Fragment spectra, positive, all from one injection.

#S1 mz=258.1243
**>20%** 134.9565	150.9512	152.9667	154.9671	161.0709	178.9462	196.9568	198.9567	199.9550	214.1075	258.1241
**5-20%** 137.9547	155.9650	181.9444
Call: No formula scored well. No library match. RT 1.9 min.

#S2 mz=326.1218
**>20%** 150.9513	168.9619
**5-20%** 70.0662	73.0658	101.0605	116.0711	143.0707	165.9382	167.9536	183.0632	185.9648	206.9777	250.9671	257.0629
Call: Fragments with one fitting formula: 143.0707 C7H11O3+, 116.0711 C5H10NO2+, 101.0605 C5H9O2+, 73.0658 C4H9O+. No formula scored well. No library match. RT 2.3 min.

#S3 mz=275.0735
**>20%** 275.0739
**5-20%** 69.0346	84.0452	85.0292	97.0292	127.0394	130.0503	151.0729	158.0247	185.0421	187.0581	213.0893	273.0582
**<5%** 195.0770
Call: Fragments with one fitting formula: 97.0292 C5H5O2+, 85.0292 C4H5O2+. No formula scored well. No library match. RT 1.5 min.

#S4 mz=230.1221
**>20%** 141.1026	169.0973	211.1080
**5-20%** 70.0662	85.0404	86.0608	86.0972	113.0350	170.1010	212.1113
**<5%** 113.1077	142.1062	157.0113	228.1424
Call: Ion C10H17N2O4+, likely [M+H]+ of C10H16N2O4; structure open. Likely class: Carboxylic acids and derivatives. What was isolated is the M+1 isotope of that ion. Estimated probability 0.88. RT 2.3 min.

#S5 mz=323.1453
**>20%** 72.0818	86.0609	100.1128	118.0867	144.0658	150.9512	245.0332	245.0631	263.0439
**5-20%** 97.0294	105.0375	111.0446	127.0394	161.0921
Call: Precursor loses C6H10O5 to 161.0921. Fragments with one fitting formula: 161.0921 C6H13N2O3+, 144.0658 C6H10NO3+, 127.0394 C6H7O3+, 118.0867 C5H12NO2+, 111.0446 C6H7O2+, 100.1128 C6H14N+, 97.0294 C5H5O2+, 86.0609 C4H8NO+, 72.0818 C4H10N+. No formula scored well. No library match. RT 1.8 min.

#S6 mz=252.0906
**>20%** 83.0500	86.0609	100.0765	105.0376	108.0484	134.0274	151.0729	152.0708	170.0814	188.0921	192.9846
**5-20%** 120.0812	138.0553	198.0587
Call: Precursor loses 3 H2O to 198.0587. Ranked ion formulas (unconfirmed): C9H18NO5S+ (82% of fragment height). If right, neutral C9H17NO5S, [M+H]+. Assuming C9H18NO5S+: main product ions: 198.0587 C9H12NO2S+, 188.0921 C8H14NO4+, 170.0814 C8H12NO3+, 152.0708 C8H10NO2+, 138.0553 C7H8NO2+, 134.0274 C4H8NO2S+, 120.0812 C8H10N+, 108.0484 C3H10NOS+, 105.0376 C4H9OS+, 100.0765 C5H10NO+, 86.0609 C4H8NO+, 83.0500 C5H7O+. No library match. RT 1.6 min.

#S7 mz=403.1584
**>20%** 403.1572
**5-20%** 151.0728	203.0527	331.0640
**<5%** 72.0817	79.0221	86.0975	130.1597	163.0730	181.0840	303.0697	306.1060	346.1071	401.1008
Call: Fragments with one fitting formula: 130.1597 C8H20N+, 72.0817 C4H10N+. No formula scored well. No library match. RT 2.1 min.

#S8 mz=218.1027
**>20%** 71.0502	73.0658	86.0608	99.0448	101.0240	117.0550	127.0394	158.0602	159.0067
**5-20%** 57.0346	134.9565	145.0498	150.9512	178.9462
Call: Best ion formula, uncertain: C9H16NO5+. Estimated probability 0.60. RT 2.2 min.
Fragment ions: m/z 57.0346 C3H5O+; m/z 71.0502 C4H7O+; m/z 73.0658 C4H9O+; m/z 86.0608 C4H8NO+; m/z 99.0448 C5H7O2+; m/z 101.0240 C4H5O3+; m/z 117.0550 C5H9O3+; m/z 127.0394 C6H7O3+ (loss of C3H9NO2); m/z 145.0498 C6H9O4+ (loss of C3H7NO)

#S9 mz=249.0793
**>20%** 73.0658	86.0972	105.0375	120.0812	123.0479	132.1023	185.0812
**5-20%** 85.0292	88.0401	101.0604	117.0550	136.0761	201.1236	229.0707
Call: Fragments with one fitting formula: 136.0761 C8H10NO+, 120.0812 C8H10N+, 117.0550 C5H9O3+, 101.0604 C5H9O2+, 85.0292 C4H5O2+, 73.0658 C4H9O+. Possible markers: 120.0812 (phenylalanine immonium). No formula scored well. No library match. RT 2.0 min.

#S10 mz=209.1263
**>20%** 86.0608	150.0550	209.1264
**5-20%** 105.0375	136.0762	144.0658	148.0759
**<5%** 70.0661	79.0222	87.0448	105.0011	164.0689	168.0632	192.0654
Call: Fragments with one fitting formula: 87.0448 C4H7O2+, 86.0608 C4H8NO+, 70.0661 C4H8N+. No formula scored well. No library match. RT 1.8 min.

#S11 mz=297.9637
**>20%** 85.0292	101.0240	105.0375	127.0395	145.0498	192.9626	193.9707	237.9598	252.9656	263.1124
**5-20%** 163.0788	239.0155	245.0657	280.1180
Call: Fragments with one fitting formula: 85.0292 C4H5O2+. No formula scored well. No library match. RT 1.7 min.

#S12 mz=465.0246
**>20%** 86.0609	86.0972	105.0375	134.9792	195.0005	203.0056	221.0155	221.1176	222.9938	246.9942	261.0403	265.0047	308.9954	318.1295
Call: Fragments with one fitting formula: 86.0972 C5H12N+, 86.0609 C4H8NO+. Possible markers: 86.0972 (leucine or isoleucine immonium). No formula scored well. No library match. RT 1.6 min.

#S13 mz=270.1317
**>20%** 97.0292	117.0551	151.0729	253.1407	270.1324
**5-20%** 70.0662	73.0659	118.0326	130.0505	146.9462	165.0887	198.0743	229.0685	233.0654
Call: Fragments with one fitting formula: 130.0505 C5H8NO3+, 117.0551 C5H9O3+. No formula scored well. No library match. RT 2.0 min.

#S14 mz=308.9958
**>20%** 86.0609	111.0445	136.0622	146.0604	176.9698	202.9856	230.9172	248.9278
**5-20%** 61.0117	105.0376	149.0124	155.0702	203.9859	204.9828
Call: Fragments with one fitting formula: 86.0609 C4H8NO+. No formula scored well. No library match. RT 1.6 min.

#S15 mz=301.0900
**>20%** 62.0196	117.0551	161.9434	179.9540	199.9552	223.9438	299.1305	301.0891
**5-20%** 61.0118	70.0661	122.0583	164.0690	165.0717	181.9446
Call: Fragments with one fitting formula: 117.0551 C5H9O3+, 70.0661 C4H8N+. No formula scored well. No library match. RT 2.1 min.

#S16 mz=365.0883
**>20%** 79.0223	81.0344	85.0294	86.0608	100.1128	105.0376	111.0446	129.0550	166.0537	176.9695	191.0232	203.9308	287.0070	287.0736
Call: Fragments with one fitting formula: 129.0550 C6H9O3+, 111.0446 C6H7O2+, 100.1128 C6H14N+, 86.0608 C4H8NO+, 85.0294 C4H5O2+, 81.0344 C5H5O+. No formula scored well. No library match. RT 1.8 min.

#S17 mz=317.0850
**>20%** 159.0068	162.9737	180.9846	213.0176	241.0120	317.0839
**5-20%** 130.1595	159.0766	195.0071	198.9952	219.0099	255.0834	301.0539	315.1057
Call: Fragments with one fitting formula: 159.0766 C6H11N2O3+. No formula scored well. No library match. RT 1.8 min.

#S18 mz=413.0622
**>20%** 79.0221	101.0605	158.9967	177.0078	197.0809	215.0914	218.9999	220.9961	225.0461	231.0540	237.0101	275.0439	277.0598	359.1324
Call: Fragments with one fitting formula: 101.0605 C5H9O2+. No formula scored well. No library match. RT 2.1 min.

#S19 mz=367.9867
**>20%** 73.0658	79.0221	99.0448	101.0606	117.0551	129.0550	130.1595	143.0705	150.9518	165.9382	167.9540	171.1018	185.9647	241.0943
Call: Fragments with one fitting formula: 130.1595 C8H20N+, 129.0550 C6H9O3+, 117.0551 C5H9O3+, 101.0606 C5H9O2+, 99.0448 C5H7O2+. No formula scored well. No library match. RT 2.4 min.

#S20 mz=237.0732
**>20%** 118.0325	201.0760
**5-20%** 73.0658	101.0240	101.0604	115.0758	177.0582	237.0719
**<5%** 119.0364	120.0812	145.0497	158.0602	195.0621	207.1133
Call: Best ion formula, uncertain: C10H14NaO5+. Another ion of the same compound would help confirm this. Much of the strong signal is not assigned to this ion. RT 2.3 min.

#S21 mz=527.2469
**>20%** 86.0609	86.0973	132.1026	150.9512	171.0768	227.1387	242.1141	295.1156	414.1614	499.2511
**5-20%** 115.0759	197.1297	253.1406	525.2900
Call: Fragments with one fitting formula: 171.0768 C7H11N2O3+, 132.1026 C6H14NO2+, 115.0759 C6H11O2+, 86.0973 C5H12N+, 86.0609 C4H8NO+. Possible markers: 86.0973 (leucine or isoleucine immonium). No formula scored well. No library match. RT 2.4 min.

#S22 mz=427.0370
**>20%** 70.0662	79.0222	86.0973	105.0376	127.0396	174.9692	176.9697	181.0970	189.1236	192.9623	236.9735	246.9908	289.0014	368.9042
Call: Fragments with one fitting formula: 127.0396 C6H7O3+, 86.0973 C5H12N+. Possible markers: 86.0973 (leucine or isoleucine immonium). No formula scored well. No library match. RT 1.7 min.

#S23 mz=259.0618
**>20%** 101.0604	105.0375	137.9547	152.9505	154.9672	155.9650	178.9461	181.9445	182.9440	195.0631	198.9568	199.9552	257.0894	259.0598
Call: Fragments with one fitting formula: 101.0604 C5H9O2+. No formula scored well. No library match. RT 2.0 min.

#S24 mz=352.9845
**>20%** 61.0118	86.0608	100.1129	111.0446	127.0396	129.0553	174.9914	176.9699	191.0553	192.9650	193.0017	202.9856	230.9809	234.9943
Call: Fragments with one fitting formula: 129.0553 C6H9O3+, 127.0396 C6H7O3+, 111.0446 C6H7O2+, 100.1129 C6H14N+, 86.0608 C4H8NO+. No formula scored well. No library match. RT 1.8 min.

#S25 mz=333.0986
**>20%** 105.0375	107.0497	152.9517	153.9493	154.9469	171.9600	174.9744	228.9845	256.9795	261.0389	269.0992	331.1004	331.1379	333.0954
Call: Fragments with one fitting formula: 107.0497 C7H7O+. No formula scored well. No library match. RT 2.0 min.

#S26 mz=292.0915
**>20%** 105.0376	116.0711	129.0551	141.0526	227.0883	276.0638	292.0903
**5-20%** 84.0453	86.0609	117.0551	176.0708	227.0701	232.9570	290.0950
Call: Fragments with one fitting formula: 129.0551 C6H9O3+, 117.0551 C5H9O3+, 116.0711 C5H10NO2+, 86.0609 C4H8NO+, 84.0453 C4H6NO+. Possible markers: 84.0453 (glutamate or glutamine fragment). No formula scored well. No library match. RT 1.7 min.

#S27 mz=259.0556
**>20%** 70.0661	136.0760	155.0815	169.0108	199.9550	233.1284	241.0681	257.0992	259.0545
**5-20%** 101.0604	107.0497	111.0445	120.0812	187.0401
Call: Fragments with one fitting formula: 107.0497 C7H7O+, 101.0604 C5H9O2+, 70.0661 C4H8N+. Possible markers: 70.0661 (proline immonium). No formula scored well. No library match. RT 2.3 min.

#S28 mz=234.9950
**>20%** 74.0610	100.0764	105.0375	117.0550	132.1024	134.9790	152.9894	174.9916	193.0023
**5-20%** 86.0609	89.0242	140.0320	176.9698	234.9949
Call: No formula scored well. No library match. RT 1.9 min.

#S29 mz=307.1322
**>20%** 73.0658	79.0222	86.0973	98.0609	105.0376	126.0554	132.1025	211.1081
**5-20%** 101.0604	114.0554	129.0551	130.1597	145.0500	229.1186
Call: Ion C12H23N2O5S+, likely [M+H]+ of C12H22N2O5S; structure open. Estimated probability 0.75. RT 2.4 min.
Fragment ions: m/z 73.0658 C4H9O+; m/z 79.0222 C2H7OS+; m/z 86.0973 C5H12N+; m/z 98.0609 C5H8NO+; m/z 101.0604 C5H9O2+; m/z 105.0376 C4H9OS+; m/z 114.0554 C5H8NO2+; m/z 126.0554 C6H8NO2+; m/z 129.0551 C6H9O3+; m/z 130.1597 C8H20N+; m/z 132.1025 C6H14NO2+; m/z 145.0500 C6H9O4+; m/z 211.1081 C10H15N2O3+ (loss of C2H8O2S); m/z 229.1186 C10H17N2O4+ (loss of C2H6OS)

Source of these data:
Sample origin: Fusarium fujikuroi
Acquired on: Q Exactive
Material: culture extract
Treatment: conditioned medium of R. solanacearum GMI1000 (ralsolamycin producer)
Medium: low-nitrogen ICI medium (6 mM NH4NO3)
Project: Fusarium
Tags: Co-Culture 10% ICI 100% ICI
Repository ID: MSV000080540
